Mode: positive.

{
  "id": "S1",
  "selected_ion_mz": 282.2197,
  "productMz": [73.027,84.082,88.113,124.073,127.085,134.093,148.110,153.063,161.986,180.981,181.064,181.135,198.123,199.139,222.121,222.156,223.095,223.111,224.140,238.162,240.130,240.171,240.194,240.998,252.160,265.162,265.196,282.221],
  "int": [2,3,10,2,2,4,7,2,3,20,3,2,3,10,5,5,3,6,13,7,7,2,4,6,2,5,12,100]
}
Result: Small ions: 88.113 C5H14N+, 84.082 C5H10N+. Commonly read as 84.082 (lysine or pipecolate immonium), though other structures fit. Observed at 1.8 min.

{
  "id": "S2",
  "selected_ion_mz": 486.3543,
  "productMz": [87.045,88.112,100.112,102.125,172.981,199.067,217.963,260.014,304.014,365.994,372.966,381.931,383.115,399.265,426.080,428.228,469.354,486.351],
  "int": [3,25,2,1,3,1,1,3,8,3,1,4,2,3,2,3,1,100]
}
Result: Small ions: 100.112 C6H14N+, 88.112 C5H14N+. Observed at 0.1 min.

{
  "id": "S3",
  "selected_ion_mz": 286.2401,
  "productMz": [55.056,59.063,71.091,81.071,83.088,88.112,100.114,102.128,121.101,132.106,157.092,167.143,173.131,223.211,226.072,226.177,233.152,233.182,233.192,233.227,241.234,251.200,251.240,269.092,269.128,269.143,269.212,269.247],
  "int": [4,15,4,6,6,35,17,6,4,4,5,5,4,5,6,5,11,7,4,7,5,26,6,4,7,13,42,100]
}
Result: Small ions: 102.128 C6H16N+, 88.112 C5H14N+, 81.071 C6H9+. Observed at 1.4 min.

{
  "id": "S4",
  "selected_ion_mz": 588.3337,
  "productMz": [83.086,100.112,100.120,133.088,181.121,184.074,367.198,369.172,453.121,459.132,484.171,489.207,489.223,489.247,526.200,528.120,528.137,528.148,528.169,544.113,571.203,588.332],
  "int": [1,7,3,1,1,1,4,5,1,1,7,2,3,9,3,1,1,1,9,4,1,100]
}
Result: Small ions: 100.112 C6H14N+, 83.086 C6H11+. Observed at 1.5 min.

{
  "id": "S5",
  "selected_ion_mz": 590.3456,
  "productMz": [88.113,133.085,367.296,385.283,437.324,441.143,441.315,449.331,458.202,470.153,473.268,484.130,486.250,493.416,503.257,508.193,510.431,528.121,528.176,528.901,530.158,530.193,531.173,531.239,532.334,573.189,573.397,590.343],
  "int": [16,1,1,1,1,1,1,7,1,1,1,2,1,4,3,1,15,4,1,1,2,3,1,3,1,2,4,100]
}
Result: Losses from the precursor: C2H8NO4P to 449.331. Small ions: 88.113 C5H14N+. Observed at 1.8 min.

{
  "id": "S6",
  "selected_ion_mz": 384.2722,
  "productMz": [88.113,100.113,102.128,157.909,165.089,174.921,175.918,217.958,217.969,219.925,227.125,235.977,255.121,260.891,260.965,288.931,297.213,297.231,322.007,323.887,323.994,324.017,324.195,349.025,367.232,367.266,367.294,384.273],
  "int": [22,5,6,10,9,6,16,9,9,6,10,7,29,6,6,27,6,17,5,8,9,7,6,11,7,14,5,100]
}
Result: Small ions: 102.128 C6H16N+, 100.113 C6H14N+, 88.113 C5H14N+. Observed at 0.2 min.

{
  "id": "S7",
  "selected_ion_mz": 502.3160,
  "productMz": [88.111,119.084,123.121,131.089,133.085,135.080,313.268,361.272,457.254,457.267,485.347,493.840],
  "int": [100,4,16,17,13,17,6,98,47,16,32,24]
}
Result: Tentative composition C29H44NO6+. This spectrum alone may not be enough to confirm it. Observed at 1.0 min.

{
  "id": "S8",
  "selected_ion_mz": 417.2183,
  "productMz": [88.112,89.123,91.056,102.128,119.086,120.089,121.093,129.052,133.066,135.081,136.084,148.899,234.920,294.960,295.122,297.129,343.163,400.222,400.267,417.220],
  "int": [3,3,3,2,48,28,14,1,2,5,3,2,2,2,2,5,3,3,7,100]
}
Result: Small ions: 135.081 C9H11O+, 119.086 C9H11+, 88.112 C5H14N+. Observed at 0.6 min.

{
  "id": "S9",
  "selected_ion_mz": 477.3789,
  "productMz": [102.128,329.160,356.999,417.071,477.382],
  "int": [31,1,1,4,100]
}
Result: Small ions: 102.128 C6H16N+. Ranked ion formulas (unconfirmed): C27H49N4O3+, score 0.09. Observed at 1.0 min.

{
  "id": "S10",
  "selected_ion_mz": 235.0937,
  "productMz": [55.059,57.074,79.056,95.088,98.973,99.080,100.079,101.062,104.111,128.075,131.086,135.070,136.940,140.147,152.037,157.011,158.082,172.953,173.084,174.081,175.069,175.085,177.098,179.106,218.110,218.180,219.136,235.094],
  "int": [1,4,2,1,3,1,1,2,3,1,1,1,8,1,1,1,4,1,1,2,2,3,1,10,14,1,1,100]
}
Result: Tentative composition C11H16NaO4+. This spectrum alone may not be enough to confirm it. Observed at 0.4 min.

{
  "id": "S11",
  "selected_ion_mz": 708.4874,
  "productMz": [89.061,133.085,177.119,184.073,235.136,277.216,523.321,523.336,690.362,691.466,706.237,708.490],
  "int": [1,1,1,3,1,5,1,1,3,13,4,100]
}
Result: Likely formula C36H66O12 ([M+NH4]+, ion C36H70NO12+). This scan alone may not settle the call. Observed at 1.0 min.
Peaks: 133.085 C6H13O3+ | 184.073 C9H12O4+• | 277.216 C18H29O2+ | 691.466 C36H67O12+ | 708.490 C36H70NO12+ precursor
Chance of each structure for C36H66O12 [M+NH4]+: CCCCCCCCc1ccc(OCCOCCOCCOCCOCCOCCOCCOCCOCCOCCOCCO)cc1, p=0.29 | Octoxynol-11, CC(C)(C)CC(C)(C)c1ccc(OCCOCCOCCOCCOCCOCCOCCOCCOCCOCCOCCO)cc1, p=0.28 | other, p=0.43

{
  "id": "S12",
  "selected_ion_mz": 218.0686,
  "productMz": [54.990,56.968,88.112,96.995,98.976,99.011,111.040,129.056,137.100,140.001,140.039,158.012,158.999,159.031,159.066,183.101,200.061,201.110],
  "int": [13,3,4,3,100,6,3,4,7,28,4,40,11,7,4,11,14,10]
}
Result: Probably not a sample metabolite as such: calcium adduct ion, CaC7H16NO4+. Observed at 0.1 min.

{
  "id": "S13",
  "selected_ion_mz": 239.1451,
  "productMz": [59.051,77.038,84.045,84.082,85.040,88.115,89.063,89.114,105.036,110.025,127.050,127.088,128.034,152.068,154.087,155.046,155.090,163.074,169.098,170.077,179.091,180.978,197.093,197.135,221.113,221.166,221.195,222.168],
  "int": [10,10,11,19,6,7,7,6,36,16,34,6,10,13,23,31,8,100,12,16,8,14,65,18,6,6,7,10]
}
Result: Losses from the precursor: C2H2O to 197.135. Small ions: 77.038 C6H5+. Observed at 1.3 min.

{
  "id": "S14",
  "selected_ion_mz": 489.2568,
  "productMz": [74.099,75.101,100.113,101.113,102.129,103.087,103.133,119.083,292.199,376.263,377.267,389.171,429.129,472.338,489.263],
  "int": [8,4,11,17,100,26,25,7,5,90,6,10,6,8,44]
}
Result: Small ions: 103.087 C4H11N2O+, 100.113 C6H14N+. Observed at 0.5 min.

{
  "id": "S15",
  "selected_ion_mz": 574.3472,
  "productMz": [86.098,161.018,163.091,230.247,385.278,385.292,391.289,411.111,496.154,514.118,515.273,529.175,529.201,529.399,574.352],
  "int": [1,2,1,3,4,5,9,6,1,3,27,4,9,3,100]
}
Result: Likely formula C27H54NO8P ([M+Na]+, ion C27H54NNaO8P+). Observed at 1.2 min.
Peaks: 230.247 C14H32NO+ | 385.292 C20H42NaO5+ | 515.273 C24H45NaO8P+ | 574.352 C27H54NNaO8P+ precursor

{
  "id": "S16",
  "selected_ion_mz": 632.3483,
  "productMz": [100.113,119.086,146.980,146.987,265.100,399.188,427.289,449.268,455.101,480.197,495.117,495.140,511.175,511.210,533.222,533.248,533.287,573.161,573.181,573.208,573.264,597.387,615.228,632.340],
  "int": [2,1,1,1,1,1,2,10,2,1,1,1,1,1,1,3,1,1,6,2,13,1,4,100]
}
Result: Small ions: 119.086 C9H11+, 100.113 C6H14N+. Observed at 1.3 min.

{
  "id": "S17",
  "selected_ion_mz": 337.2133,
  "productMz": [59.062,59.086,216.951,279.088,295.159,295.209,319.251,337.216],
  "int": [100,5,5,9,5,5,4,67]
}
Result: Tentative composition C18H34KO3+. Another ion of the same compound would help confirm this. Much of the strong signal is not assigned to this ion. Observed at 1.1 min.

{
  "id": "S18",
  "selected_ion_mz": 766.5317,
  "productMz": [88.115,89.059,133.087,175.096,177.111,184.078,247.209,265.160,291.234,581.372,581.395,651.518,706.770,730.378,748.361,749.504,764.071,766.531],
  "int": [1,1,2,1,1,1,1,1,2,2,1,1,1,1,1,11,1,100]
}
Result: Losses from the precursor: NH3 to 749.504. Small ions: 133.087 C6H13O3+, 89.059 C4H9O2+. Commonly read as 133.087 (polyethylene glycol unit), though other structures fit. Observed at 1.4 min.

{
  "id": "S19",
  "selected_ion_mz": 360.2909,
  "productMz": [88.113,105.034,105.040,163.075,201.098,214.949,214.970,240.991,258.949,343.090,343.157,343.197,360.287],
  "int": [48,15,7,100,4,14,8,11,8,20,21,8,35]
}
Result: Small ions: 88.113 C5H14N+. Ranked ion formulas (unconfirmed): C23H38NO2+, score 0.44. Observed at 1.2 min.

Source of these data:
Organism or sample type: Mus musculus
Health: control
Genotype: db/m
Material: retina
Enos background: +/+
Title: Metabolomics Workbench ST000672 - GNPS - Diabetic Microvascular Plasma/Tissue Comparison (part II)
